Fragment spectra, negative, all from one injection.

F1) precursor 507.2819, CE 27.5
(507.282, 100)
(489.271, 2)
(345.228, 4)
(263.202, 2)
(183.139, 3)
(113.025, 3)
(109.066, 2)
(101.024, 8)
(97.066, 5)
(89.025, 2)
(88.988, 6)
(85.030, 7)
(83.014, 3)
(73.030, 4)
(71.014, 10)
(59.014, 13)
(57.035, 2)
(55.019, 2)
Formula candidates: C24H43O11- 0.76; C25H39N4O7- 0.13. If C24H43O11-: main product ions: 489.271 C24H41O10-, 345.228 C18H33O6-, 263.202 C17H27O2-, 183.139 C11H19O2-, 113.025 C5H5O3-, 109.066 C7H9O-, 101.024 C4H5O3-, 97.066 C6H9O-, 89.025 C3H5O3-, 88.988 C2HO4-, 85.030 C4H5O2-, 83.014 C4H3O2-, 73.030 C3H5O2-, 71.014 C3H3O2-, 59.014 C2H3O2-, 57.035 C3H5O-, 55.019 C3H3O-.

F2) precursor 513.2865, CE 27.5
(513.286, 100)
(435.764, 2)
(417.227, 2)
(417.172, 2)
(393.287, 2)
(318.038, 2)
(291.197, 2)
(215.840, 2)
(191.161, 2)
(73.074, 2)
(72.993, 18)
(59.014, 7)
Fragments with one fitting formula: 72.993 C2HO3-, 59.014 C2H3O2-.

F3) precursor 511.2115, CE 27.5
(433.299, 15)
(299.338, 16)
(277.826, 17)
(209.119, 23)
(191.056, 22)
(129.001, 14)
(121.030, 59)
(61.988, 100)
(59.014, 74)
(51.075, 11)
Fragments with one fitting formula: 59.014 C2H3O2-. Formula candidates: C24H35N2O8S- 0.27.

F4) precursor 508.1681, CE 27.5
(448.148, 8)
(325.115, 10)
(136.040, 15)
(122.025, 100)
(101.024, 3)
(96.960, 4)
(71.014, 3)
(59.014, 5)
Formula candidates: C20H30NO14- 0.68. If C20H30NO14-: fragments: 448.148 C18H26NO12-, 325.115 C12H21O10-, 136.040 C7H6NO2-, 122.025 C6H4NO2-, 59.014 C2H3O2-.

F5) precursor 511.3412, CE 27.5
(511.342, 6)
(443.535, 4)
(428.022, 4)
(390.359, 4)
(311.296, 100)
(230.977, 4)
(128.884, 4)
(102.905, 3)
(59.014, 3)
Formula candidates: C32H47O5- 0.16.

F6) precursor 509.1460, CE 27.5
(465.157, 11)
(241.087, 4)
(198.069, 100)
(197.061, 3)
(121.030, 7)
Mass differences fit CO2 to 465.157. Formula candidates: C28H21N4O6- 0.17.

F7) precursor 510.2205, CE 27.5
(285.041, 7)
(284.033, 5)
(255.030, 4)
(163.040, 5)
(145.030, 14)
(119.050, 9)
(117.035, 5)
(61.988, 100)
Not annotated.

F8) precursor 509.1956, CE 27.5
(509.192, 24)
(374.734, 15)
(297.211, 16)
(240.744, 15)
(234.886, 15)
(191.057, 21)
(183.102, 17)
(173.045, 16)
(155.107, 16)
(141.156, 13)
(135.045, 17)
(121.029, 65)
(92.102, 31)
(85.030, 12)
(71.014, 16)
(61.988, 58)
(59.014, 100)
Fragments with one fitting formula: 85.030 C4H5O2-, 71.014 C3H3O2-, 59.014 C2H3O2-.

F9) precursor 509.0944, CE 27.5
(419.099, 40) C20H19O10- (C2H2O4 lost)
(153.020, 11) C7H5O4-
(152.012, 36) C7H4O4-•
(121.029, 5) C7H5O2-
(109.030, 12) C6H5O2-
(108.022, 68) C6H4O2-•
(101.025, 3)
(88.988, 100) C2HO4-
(71.014, 4)
(60.993, 17) CHO3-
(59.014, 7) C2H3O2-
Ion formula probably C22H21O14-. (p = 0.70).

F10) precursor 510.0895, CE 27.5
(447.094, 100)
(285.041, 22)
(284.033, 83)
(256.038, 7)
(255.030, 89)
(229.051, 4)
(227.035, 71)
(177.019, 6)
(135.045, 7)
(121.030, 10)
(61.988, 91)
Formula candidates: C21H20NO14- 0.84. If C21H20NO14-: peaks explained: 285.041 C15H9O6-, 227.035 C13H7O4-, 177.019 C9H5O4-, 135.045 C8H7O2-, 121.030 C7H5O2-.

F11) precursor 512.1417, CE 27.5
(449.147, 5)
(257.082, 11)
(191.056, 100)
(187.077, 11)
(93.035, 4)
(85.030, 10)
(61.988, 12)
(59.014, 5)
Formula candidates: C22H26NO13- 0.77; C23H30NO8S2- 0.16. If C22H26NO13-: fragments: 257.082 C15H13O4-, 191.056 C7H11O6-, 187.077 C12H11O2-, 93.035 C6H5O-, 85.030 C4H5O2-, 59.014 C2H3O2-.

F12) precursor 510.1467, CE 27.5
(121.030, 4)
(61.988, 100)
No annotation.

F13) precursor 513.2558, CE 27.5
(453.235, 100) C20H37O11- (C2H4O2 lost)
(291.182, 24) C14H27O6-
(191.056, 5) C7H11O6-
(161.046, 17) C6H9O5-
(113.025, 23) C5H5O3-
(101.025, 58) C4H5O3-
(99.009, 10) C4H3O3-
(95.014, 6) C5H3O2-
(89.024, 10) C3H5O3-
(87.009, 4) C3H3O3-
(85.030, 44) C4H5O2-
(83.014, 14) C4H3O2-
(73.030, 21) C3H5O2-
(71.014, 60) C3H3O2-
(59.014, 52) C2H3O2-
(57.035, 6) C3H5O-
(55.019, 9) C3H3O-
C22H41O13-; most likely C20H38O11 as [M+CH3COO]-. No structure assigned. Class: Fatty Acyls. (p = 0.87).

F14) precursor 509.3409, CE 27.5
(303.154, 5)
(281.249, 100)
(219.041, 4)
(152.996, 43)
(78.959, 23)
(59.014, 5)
Fragments with one fitting formula: 59.014 C2H3O2-. Formula candidates: C29H50O5P- 0.08.

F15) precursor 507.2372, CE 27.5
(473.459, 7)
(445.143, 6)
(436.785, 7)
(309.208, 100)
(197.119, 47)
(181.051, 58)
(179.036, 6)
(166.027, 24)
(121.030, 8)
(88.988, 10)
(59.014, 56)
Fragments with one fitting formula: 59.014 C2H3O2-. Formula candidates: C30H35O7- 0.19.

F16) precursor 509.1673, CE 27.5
(477.201, 6)
(449.202, 4)
(209.119, 8) C12H17O3-
(191.056, 15) C7H11O6-
(183.067, 8) C9H11O4-
(165.056, 16) C9H9O3-
(150.032, 32) C8H6O3-•
(121.030, 12) C7H5O2-
(116.929, 4)
(113.025, 5) C5H5O3-
(101.025, 5) C4H5O3-
(96.960, 7)
(93.035, 6) C6H5O-
(89.025, 4)
(85.030, 7) C4H5O2-
(75.009, 5) C2H3O3-
(71.014, 9) C3H3O2-
(59.014, 100) C2H3O2-
Ion formula probably C24H29O12-. (p = 0.80).

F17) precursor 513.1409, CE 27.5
(365.140, 100) C22H21O5-
(321.114, 32) C20H17O4-
(255.103, 39) C16H15O3-
(229.087, 20) C14H13O3-
(226.064, 19) C14H10O3-•
(217.087, 94) C13H13O3-
(215.072, 35) C13H11O3-
(205.087, 34) C12H13O3-
(189.056, 16) C11H9O3-
(187.076, 17) C12H11O2-
(176.048, 29) C10H8O3-•
(173.060, 39) C11H9O2-
(159.045, 44) C10H7O2-
(147.046, 21) C9H7O2-
(146.038, 17) C9H6O2-•
(135.045, 71) C8H7O2-
(121.030, 15) C7H5O2-
(109.030, 42) C6H5O2-
Ion formula probably C26H25O11-. (p = 0.57).

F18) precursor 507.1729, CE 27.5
(447.152, 4)
(325.115, 30) C12H21O10-
(191.036, 7) C10H7O4-
(163.062, 10) C6H11O5-
(163.041, 5) C9H7O3-
(153.056, 30) C8H9O3-
(123.045, 30) C7H7O2-
(121.030, 100) C7H5O2-
(116.929, 7)
(113.024, 11) C5H5O3-
(101.024, 14) C4H5O3-
(96.960, 27)
(89.024, 11) C3H5O3-
(85.030, 8) C4H5O2-
(71.014, 18) C3H3O2-
(59.014, 37) C2H3O2-
C21H31O14-; most likely C19H28O12 as [M+CH3COO]-. No structure assigned. (p = 0.77).

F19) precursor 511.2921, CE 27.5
(511.291, 16) precursor
(227.130, 12) C12H19O4-
(209.119, 76) C12H17O3-
(183.139, 100) C11H19O2-
(165.128, 9) C11H17O-
(163.113, 4)
(83.050, 3)
(61.988, 8)
C27H43O9-; most likely C27H44O9 as [M-H]-. No structure assigned. Class: Glycerolipids. (p = 0.89).

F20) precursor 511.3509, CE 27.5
(451.330, 100) C24H43N4O4- (C2H4O2 lost)
(433.320, 8) C24H41N4O3- (C2H6O3 lost)
(225.161, 11) C12H21N2O2-
(224.177, 3)
(83.050, 17) C5H7O-
(81.035, 5) C5H5O-
(59.014, 51) C2H3O2-
Ion formula probably C26H47N4O6-. Class: Lactams. (p = 0.85).

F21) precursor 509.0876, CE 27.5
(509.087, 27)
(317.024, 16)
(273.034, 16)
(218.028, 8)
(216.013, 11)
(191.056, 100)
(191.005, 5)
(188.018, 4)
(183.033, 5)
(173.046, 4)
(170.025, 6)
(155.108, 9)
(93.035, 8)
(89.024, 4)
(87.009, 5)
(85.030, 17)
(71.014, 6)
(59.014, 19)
Fragments with one fitting formula: 155.108 C9H15O2-, 93.035 C6H5O-, 85.030 C4H5O2-, 71.014 C3H3O2-, 59.014 C2H3O2-. Formula candidates: C21H21N2O11S- 0.28.

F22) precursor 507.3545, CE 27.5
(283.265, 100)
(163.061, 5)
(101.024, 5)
Formula candidates: C26H51O9- 0.74; C27H47N4O5- 0.20. If C26H51O9-: main product ions: 283.265 C18H35O2-, 163.061 C6H11O5-, 101.024 C4H5O3-.

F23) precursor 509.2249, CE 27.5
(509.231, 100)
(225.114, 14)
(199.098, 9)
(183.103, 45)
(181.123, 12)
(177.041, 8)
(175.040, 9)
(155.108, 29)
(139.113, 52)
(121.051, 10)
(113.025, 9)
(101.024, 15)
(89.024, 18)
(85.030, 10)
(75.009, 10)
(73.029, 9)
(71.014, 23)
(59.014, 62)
Formula candidates: C22H37O13- 0.78; C23H33N4O9- 0.18. If C22H37O13-: fragment formulas: 225.114 C12H17O4-, 199.098 C10H15O4-, 183.103 C10H15O3-, 181.123 C11H17O2-, 177.041 C6H9O6-, 175.040 C10H7O3-, 155.108 C9H15O2-, 139.113 C9H15O-, 121.051 C4H9O4-, 113.025 C5H5O3-, 101.024 C4H5O3-, 89.024 C3H5O3-, 85.030 C4H5O2-, 75.009 C2H3O3-, 73.029 C3H5O2-, 71.014 C3H3O2-, 59.014 C2H3O2-. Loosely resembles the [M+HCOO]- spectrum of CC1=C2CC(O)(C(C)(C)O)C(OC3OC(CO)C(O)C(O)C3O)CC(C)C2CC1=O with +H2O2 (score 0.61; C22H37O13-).

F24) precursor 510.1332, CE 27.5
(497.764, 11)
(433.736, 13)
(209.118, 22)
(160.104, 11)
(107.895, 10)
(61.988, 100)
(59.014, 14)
Fragments with one fitting formula: 59.014 C2H3O2-. Formula candidates: C25H24N3O7S- 0.16.

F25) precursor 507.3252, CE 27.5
(471.349, 100) C30H47O4- (HCl lost)
(453.339, 45) C30H45O3- (H3ClO lost)
(451.319, 6)
(441.341, 4)
(407.331, 7) C29H43O- (CH5ClO3 lost)
(405.314, 5)
(290.723, 4)
(209.118, 12) C12H17O3-
(197.118, 4)
(97.066, 3)
(59.014, 7) C2H3O2-
[M+Cl]- of C30H48O4; a weak lead is Pomolic acid, CC1CCC2(C(=O)O)CCC3(C)C(=CCC4C5(C)CCC(O)C(C)(C)C5CCC43C)C2C1(C)O or something close to it. (p = 0.62).
Ranked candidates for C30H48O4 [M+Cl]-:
  0.46 Pomolic acid, CC1CCC2(C(=O)O)CCC3(C)C(=CCC4C5(C)CCC(O)C(C)(C)C5CCC43C)C2C1(C)O
  0.07 C=C1CCC2(C)C(=CC(O)C3C4(C)CCC(O)C(C)(C)C4CCC32C)C1C(C)C(C)CC(=O)O
  0.03 Siaresinol, CC1(C)CCC2(C(=O)O)CCC3(C)C(=CCC4C5(C)CCC(O)C(C)(C)C5CCC43C)C2C1O
  0.44 not listed

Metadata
Species named by the depositors: Prunus persica
Instrument: Q Exactive
Data set: Reference metabolome of Prunus persica, several tissues, redundant spectra removed
